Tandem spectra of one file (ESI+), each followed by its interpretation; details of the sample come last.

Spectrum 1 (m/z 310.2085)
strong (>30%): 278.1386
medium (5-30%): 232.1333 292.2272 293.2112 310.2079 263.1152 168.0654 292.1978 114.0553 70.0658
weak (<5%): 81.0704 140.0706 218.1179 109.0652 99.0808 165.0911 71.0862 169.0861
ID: Small ions: 114.0553 C5H8NO2+, 70.0658 C4H8N+. Retention 673 s.

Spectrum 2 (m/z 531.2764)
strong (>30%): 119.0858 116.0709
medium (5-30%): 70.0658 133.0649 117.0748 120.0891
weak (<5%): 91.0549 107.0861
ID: Tentative formulas, best first: C21H43N2O13+, score 0.20. Small ions: 119.0858 C9H11+, 116.0709 C5H10NO2+, 70.0658 C4H8N+. Possible markers: 70.0658 (proline immonium). Retention 674 s.

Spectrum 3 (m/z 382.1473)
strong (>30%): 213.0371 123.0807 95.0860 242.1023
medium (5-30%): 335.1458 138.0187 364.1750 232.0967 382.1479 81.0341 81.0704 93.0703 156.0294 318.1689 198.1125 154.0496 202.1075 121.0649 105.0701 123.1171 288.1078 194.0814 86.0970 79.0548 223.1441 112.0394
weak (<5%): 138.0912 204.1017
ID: Tentative formulas, best first: C16H25NNaO8+, score 0.20. Small ions: 156.0294 C6H6NO4+, 123.1171 C9H15+, 123.0807 C8H11O+, 121.0649 C8H9O+, 112.0394 C5H6NO2+, 105.0701 C8H9+, 95.0860 C7H11+, 93.0703 C7H9+, 86.0970 C5H12N+, 81.0704 C6H9+, 81.0341 C5H5O+, 79.0548 C6H7+. Retention 675 s.

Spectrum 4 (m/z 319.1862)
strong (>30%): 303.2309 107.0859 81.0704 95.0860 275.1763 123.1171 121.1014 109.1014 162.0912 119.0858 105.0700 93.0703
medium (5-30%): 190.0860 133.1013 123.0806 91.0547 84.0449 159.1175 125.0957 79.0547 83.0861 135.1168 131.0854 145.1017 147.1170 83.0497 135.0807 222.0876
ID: Small ions: 159.1175 C12H15+, 147.1170 C11H15+, 145.1017 C11H13+, 135.1168 C10H15+, 135.0807 C9H11O+, 133.1013 C10H13+, 123.1171 C9H15+, 123.0806 C8H11O+, 121.1014 C9H13+, 119.0858 C9H11+, 109.1014 C8H13+, 107.0859 C8H11+, 105.0700 C8H9+, 95.0860 C7H11+, 93.0703 C7H9+, 91.0547 C7H7+, 84.0449 C4H6NO+, 83.0861 C6H11+, 83.0497 C5H7O+, 81.0704 C6H9+, 79.0547 C6H7+. Possible markers: 91.0547 (benzyl or tropylium), 84.0449 (glutamate or glutamine fragment). Retention 676 s.

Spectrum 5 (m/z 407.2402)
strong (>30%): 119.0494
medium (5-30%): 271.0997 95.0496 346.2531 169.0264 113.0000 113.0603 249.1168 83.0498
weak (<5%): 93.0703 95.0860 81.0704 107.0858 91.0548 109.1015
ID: Tentative formulas, best first: C21H36NaO6+, score 0.26. Small ions: 113.0603 C6H9O2+, 95.0496 C6H7O+, 83.0498 C5H7O+. Retention 677 s.

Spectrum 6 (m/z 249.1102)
strong (>30%): 119.0494 [C8H7O+ loss of C4H11NaO3] 249.1101 [C12H18NaO4+ precursor] 95.0497 [C6H7O+ loss of C6H11NaO3]
medium (5-30%): 83.0498 [C5H7O+ loss of C7H11NaO3] 113.0600 [C6H9O2+ loss of C6H9NaO2] 109.1016 [C8H13+ loss of C4H5NaO4] 95.0860 [C7H11+ loss of C5H7NaO4] 93.0704 [C7H9+ loss of C5H9NaO4] 107.0859 [C8H11+ loss of C4H7NaO4] 133.1012 [C10H13+ loss of C2H5NaO4] 81.0705 [C6H9+ loss of C6H9NaO4] 119.0857 [C9H11+ loss of C3H7NaO4] 91.0547 [C7H7+ loss of C5H11NaO4] 121.1014 [C9H13+ loss of C3H5NaO4] 123.1170 [C9H15+ loss of C3H3NaO4] 189.1647 105.0704 [C8H9+ loss of C4H9NaO4] 135.1171 [C10H15+ loss of C2H3NaO4] 79.0549 [C6H7+ loss of C6H11NaO4] 175.1479 109.0652 [C7H9O+ loss of C5H9NaO3] 147.1165 [C11H15+ loss of CH3NaO4] 231.2103 137.0598 [C8H9O2+ loss of C4H9NaO2]
weak (<5%): 231.1742 161.1334 137.0961 [C9H13O+ loss of C3H5NaO3] 221.1898
ID: Best ion formula, uncertain: C12H18NaO4+. This spectrum alone may not be enough to confirm it. Retention 678 s.

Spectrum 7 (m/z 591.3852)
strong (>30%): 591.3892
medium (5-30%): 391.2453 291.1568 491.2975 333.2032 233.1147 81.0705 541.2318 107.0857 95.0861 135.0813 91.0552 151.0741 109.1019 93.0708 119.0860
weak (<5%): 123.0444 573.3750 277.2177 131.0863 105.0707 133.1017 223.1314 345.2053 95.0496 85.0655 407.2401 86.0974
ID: Precursor loses H2O to 573.3750. Small ions: 135.0813 C9H11O+, 133.1017 C10H13+, 131.0863 C10H11+, 123.0444 C7H7O2+, 119.0860 C9H11+, 109.1019 C8H13+, 107.0857 C8H11+, 95.0861 C7H11+, 95.0496 C6H7O+, 85.0655 C5H9O+, 81.0705 C6H9+. Retention 682 s.

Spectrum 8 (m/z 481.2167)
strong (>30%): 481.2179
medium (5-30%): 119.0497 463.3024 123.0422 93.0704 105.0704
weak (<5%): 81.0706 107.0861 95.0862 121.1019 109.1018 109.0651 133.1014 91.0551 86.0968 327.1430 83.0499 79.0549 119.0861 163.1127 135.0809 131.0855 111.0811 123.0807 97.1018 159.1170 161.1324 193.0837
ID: Small ions: 161.1324 C12H17+, 159.1170 C12H15+, 135.0809 C9H11O+, 133.1014 C10H13+, 131.0855 C10H11+, 123.0807 C8H11O+, 121.1019 C9H13+, 119.0861 C9H11+, 111.0811 C7H11O+, 109.1018 C8H13+, 109.0651 C7H9O+, 107.0861 C8H11+, 105.0704 C8H9+, 97.1018 C7H13+, 95.0862 C7H11+, 93.0704 C7H9+, 86.0968 C5H12N+, 79.0549 C6H7+. Possible markers: 86.0968 (leucine or isoleucine immonium). Retention 682 s.

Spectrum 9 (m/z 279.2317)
strong (>30%): 279.2319 [C18H31O2+ precursor] 81.0705 [C6H9+ loss of C12H22O2] 95.0860 [C7H11+ loss of C11H20O2] 109.1015 [C8H13+ loss of C10H18O2]
medium (5-30%): 251.2006 [C16H27O2+ loss of C2H4] 93.0704 [C7H9+ loss of C11H22O2] 113.0964 [C7H13O+ loss of C11H18O] 107.0859 [C8H11+ loss of C10H20O2] 85.1017 [C6H13+ loss of C12H18O2] 123.1170 [C9H15+ loss of C9H16O2] 121.1014 [C9H13+ loss of C9H18O2] 133.1013 [C10H13+ loss of C8H18O2] 111.0444 [C6H7O2+ loss of C12H24] 147.1168 [C11H15+ loss of C7H16O2] 99.0809 [C6H11O+ loss of C12H20O] 219.0569 135.1169 [C10H15+ loss of C8H16O2] 71.0862 [C5H11+] 233.1902 [C16H25O+ loss of C2H6O] 125.0599 [C7H9O2+ loss of C11H22] 149.1326 [C11H17+ loss of C7H14O2] 79.0548 [C6H7+] 137.1326 [C10H17+ loss of C8H14O2] 261.2212 [C18H29O+ loss of H2O] 91.0547 [C7H7+ loss of C11H24O2] 83.0861 [C6H11+ loss of C12H20O2] 195.1380 [C12H19O2+ loss of C6H12] 173.1326
ID: Probably FA 18:3, C18H30O2, as [M+H]+. Retention 683 s.

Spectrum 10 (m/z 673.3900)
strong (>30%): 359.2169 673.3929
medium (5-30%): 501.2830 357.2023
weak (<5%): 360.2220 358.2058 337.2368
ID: Tentative formulas, best first: C33H57N2O12+, score 0.22. Retention 684 s.

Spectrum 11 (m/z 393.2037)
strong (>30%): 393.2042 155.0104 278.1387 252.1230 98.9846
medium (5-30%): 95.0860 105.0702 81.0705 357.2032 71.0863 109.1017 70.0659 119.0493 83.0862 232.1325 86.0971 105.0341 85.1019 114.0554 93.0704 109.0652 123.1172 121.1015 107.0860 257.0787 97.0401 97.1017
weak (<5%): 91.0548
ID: Small ions: 123.1172 C9H15+, 121.1015 C9H13+, 114.0554 C5H8NO2+, 109.1017 C8H13+, 109.0652 C7H9O+, 107.0860 C8H11+, 105.0702 C8H9+, 97.1017 C7H13+, 97.0401 C4H5N2O+, 95.0860 C7H11+, 93.0704 C7H9+, 91.0548 C7H7+, 86.0971 C5H12N+, 85.1019 C6H13+, 83.0862 C6H11+, 81.0705 C6H9+. Retention 685 s.

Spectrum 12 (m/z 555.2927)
strong (>30%): 83.0610 155.0103 [C3H8O5P+] 313.2737 [C19H37O3+] 98.9846 [H4O4P+]
medium (5-30%): 95.0861 [C7H11+] 81.0707 [C6H9+] 85.1018 [C6H13+] 71.0862 [C5H11+] 140.0683 97.1016 [C7H13+] 109.1017 [C8H13+] 119.0496 [C8H7O+] 317.0634 [C9H18O10P+] 123.0421 83.0861 [C6H11+] 393.2416 [C19H38O6P+ loss of C6H10O5] 93.0703 [C7H9+] 123.1169 [C9H15+] 107.0859 [C8H11+] 109.0286 [C6H5O2+]
weak (<5%): 91.0548 [C7H7+] 81.0341 [C5H5O+] 239.2364 [C16H31O+] 105.0706 [C8H9+] 135.0799 [C9H11O+] 79.0547 [C6H7+] 401.2906 [C22H41O6+ loss of C3H7O5P] 119.0861 [C9H11+]
ID: The ion is C25H48O11P+. Likely class: Glycerophospholipids. Retention 686 s.

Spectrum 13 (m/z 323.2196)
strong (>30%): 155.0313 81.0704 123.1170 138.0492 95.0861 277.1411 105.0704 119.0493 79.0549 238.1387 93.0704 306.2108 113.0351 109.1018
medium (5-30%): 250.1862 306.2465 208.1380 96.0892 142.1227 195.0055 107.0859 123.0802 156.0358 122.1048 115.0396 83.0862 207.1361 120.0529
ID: Small ions: 142.1227 C8H16NO+, 123.1170 C9H15+, 115.0396 C5H7O3+, 113.0351 C4H5N2O2+, 109.1018 C8H13+, 107.0859 C8H11+, 105.0704 C8H9+, 95.0861 C7H11+, 93.0704 C7H9+, 83.0862 C6H11+, 81.0704 C6H9+, 79.0549 C6H7+. Retention 689 s.

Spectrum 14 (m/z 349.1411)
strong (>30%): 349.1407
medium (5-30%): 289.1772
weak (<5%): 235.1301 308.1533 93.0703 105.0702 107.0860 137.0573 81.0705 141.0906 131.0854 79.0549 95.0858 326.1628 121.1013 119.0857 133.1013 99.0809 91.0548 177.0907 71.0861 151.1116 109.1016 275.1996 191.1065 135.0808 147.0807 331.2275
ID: Small ions: 151.1116 C10H15O+, 135.0808 C9H11O+, 133.1013 C10H13+, 131.0854 C10H11+, 121.1013 C9H13+, 119.0857 C9H11+, 109.1016 C8H13+, 107.0860 C8H11+, 105.0702 C8H9+, 99.0809 C6H11O+, 95.0858 C7H11+, 93.0703 C7H9+, 91.0548 C7H7+, 81.0705 C6H9+, 79.0549 C6H7+, 71.0861 C5H11+. Possible markers: 91.0548 (benzyl or tropylium). Retention 691 s.

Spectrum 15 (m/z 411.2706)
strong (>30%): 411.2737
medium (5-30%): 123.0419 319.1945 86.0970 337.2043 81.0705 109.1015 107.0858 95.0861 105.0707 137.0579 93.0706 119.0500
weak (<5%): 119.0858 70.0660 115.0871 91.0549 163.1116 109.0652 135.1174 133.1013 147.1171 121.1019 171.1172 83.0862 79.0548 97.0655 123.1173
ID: Small ions: 171.1172 C13H15+, 147.1171 C11H15+, 135.1174 C10H15+, 133.1013 C10H13+, 123.1173 C9H15+, 121.1019 C9H13+, 119.0858 C9H11+, 115.0871 C5H11N2O+, 109.1015 C8H13+, 109.0652 C7H9O+, 107.0858 C8H11+, 105.0707 C8H9+, 97.0655 C6H9O+, 95.0861 C7H11+, 93.0706 C7H9+, 91.0549 C7H7+, 86.0970 C5H12N+, 83.0862 C6H11+, 81.0705 C6H9+, 79.0548 C6H7+. Possible markers: 91.0549 (benzyl or tropylium), 86.0970 (leucine or isoleucine immonium). Retention 693 s.

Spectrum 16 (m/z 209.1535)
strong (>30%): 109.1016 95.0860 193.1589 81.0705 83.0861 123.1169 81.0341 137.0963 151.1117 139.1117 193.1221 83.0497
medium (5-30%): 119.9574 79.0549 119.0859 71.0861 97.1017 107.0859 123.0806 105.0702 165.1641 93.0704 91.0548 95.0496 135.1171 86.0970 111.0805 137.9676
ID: Precursor loses CO2 to 165.1641. Small ions: 165.1641 C12H21+, 151.1117 C10H15O+, 139.1117 C9H15O+, 137.0963 C9H13O+, 135.1171 C10H15+, 123.1169 C9H15+, 123.0806 C8H11O+, 119.0859 C9H11+, 111.0805 C7H11O+, 109.1016 C8H13+, 107.0859 C8H11+, 105.0702 C8H9+, 97.1017 C7H13+, 95.0860 C7H11+, 95.0496 C6H7O+, 93.0704 C7H9+, 91.0548 C7H7+, 86.0970 C5H12N+, 83.0861 C6H11+, 83.0497 C5H7O+, 81.0705 C6H9+, 81.0341 C5H5O+, 79.0549 C6H7+, 71.0861 C5H11+. Possible markers: 91.0548 (benzyl or tropylium), 86.0970 (leucine or isoleucine immonium). Retention 697 s.

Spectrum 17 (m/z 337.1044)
strong (>30%): 337.1046 [C18H18NaO5+ precursor]
medium (5-30%): 83.0497 [C5H7O+]
weak (<5%): 81.0705 [C6H9+] 95.0861 [C7H11+] 109.1016 [C8H13+] 195.0628 [C8H12NaO4+ loss of C10H6O] 249.1825 93.0703 [C7H9+] 107.0860 [C8H11+] 319.2261 123.0418 [C5H8NaO2+] 121.1016 [C9H13+] 105.0704 [C8H9+] 119.0493 [C8H7O+] 119.0857 [C9H11+] 123.0809 [C8H11O+] 79.0548 [C6H7+] 301.2164 91.0547 [C7H7+] 133.1014 [C10H13+] 123.1171 237.1460 137.0960 [C9H13O+] 99.0808 [C6H11O+] 281.1373 83.0861 [C6H11+] 251.1252 135.1170 [C10H15+]
ID: Best ion formula, uncertain: C18H18NaO5+. Retention 697 s.

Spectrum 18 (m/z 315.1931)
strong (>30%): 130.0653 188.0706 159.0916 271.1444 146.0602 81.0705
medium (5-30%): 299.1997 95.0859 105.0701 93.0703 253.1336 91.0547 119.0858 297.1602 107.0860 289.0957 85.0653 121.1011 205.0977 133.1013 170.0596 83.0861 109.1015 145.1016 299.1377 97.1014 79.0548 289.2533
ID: Small ions: 145.1016 C11H13+, 133.1013 C10H13+, 121.1011 C9H13+, 119.0858 C9H11+, 109.1015 C8H13+, 107.0860 C8H11+, 105.0701 C8H9+, 97.1014 C7H13+, 95.0859 C7H11+, 93.0703 C7H9+, 91.0547 C7H7+, 85.0653 C5H9O+, 83.0861 C6H11+, 81.0705 C6H9+, 79.0548 C6H7+. Possible markers: 91.0547 (benzyl or tropylium). Retention 702 s.

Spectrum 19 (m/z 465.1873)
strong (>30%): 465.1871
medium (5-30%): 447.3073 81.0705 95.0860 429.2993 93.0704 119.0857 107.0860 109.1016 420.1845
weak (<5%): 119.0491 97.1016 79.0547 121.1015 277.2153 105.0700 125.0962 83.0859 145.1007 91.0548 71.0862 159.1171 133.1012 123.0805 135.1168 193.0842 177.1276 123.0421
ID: Small ions: 159.1171 C12H15+, 135.1168 C10H15+, 133.1012 C10H13+, 125.0962 C8H13O+, 123.0805 C8H11O+, 121.1015 C9H13+, 119.0857 C9H11+, 109.1016 C8H13+, 107.0860 C8H11+, 105.0700 C8H9+, 97.1016 C7H13+, 95.0860 C7H11+, 93.0704 C7H9+, 91.0548 C7H7+, 83.0859 C6H11+, 81.0705 C6H9+, 79.0547 C6H7+, 71.0862 C5H11+. Possible markers: 91.0548 (benzyl or tropylium). Retention 703 s.

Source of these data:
Study design: Streptomyces clavuligerus wild type and strains overexpressing frr, rpsL or rpsL variants (K88E, L90K, R94G) were grown on solid media and extracted with methanol or ethyl acetate. Untargeted LC-MS/MS and molecular networking were used to find specialized metabolites, including ones from silent gene clusters.
Run type: blank
Dataset: Streptomyces clavuligerus Lab
Repository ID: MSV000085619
